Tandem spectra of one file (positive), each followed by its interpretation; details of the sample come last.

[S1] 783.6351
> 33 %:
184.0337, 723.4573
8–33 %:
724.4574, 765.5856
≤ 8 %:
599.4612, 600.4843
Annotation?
Ion formula C45H88N2O6P+; adduct and structure open. This scan alone may not settle the call. Much of the strong signal is not assigned to this ion. tR 1241 s.

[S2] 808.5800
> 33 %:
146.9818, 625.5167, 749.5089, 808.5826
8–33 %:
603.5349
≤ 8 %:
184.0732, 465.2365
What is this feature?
Ion formula probably C44H84NNaO8P+. Likely class: Glycerophospholipids. Confidence 0.64. tR 1245 s.
Peak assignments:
  808.5826 C44H84NNaO8P+ (precursor)
  749.5089 C41H75NaO8P+
  603.5349 C39H71O4+
  146.9818 C2H5NaO4P+

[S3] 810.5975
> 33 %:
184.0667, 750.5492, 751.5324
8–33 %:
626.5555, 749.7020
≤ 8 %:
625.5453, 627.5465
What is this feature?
Ion formula probably C46H85NO8P+. tR 1249 s.

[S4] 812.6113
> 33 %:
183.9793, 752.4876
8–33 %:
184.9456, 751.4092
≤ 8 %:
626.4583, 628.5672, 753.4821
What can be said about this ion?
Ion formula probably C46H87NO8P+. This scan alone may not settle the call. Confidence 0.64. tR 1251 s.
Peak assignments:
  628.5672 C41H74NO3+

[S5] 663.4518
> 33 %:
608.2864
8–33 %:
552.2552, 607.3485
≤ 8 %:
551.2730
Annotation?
Ion formula C42H64O4P+; adduct and structure open. This scan alone may not settle the call. Much of the strong signal is not assigned to this ion. tR 1259 s.

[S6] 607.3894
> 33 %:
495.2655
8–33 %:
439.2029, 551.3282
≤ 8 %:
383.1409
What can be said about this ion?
C38H56O4P+; most likely C38H55O4P as [M+H]+. No structure assigned. Likely class: Organic phosphoric acids and derivatives. Confidence 0.88. tR 1264 s.
Peak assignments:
  551.3282 C34H48O4P+
  495.2655 C30H40O4P+
  439.2029 C26H32O4P+
Possible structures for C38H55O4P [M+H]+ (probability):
  CC(C)(C)c1ccc(OP(=O)(Oc2ccc(C(C)(C)C)cc2C(C)(C)C)Oc2ccc(C(C)(C)C)cc2C(C)(C)C)cc1 (in silico) (0.16)
  (2-tert-butylphenyl) bis(2,4-ditert-butylphenyl) phosphate, CC(C)(C)c1ccc(OP(=O)(Oc2ccccc2C(C)(C)C)Oc2ccc(C(C)(C)C)cc2C(C)(C)C)c(C(C)(C)C)c1 (0.04)
  none of these (0.80)

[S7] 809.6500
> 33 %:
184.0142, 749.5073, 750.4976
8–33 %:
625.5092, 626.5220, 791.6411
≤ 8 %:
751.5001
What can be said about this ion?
Ion formula probably C47H90N2O6P+. This scan alone may not settle the call. Much of the strong signal is not assigned to this ion. tR 1272 s.

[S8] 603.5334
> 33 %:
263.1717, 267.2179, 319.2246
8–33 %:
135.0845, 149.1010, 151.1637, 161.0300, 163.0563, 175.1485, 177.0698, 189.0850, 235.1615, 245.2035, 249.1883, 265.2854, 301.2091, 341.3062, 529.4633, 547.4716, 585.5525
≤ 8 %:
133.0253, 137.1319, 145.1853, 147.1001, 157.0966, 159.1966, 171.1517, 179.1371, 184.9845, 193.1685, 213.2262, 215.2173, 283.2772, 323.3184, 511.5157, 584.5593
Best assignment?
Ion formula probably C39H71O4+. Much of the strong signal is not assigned to this ion. tR 1275 s.

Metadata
Mass spectrometer: LTQ Velos ETD
Run type: pooled QC
Method: LC-MS/MS lipidomics positive mode
Project: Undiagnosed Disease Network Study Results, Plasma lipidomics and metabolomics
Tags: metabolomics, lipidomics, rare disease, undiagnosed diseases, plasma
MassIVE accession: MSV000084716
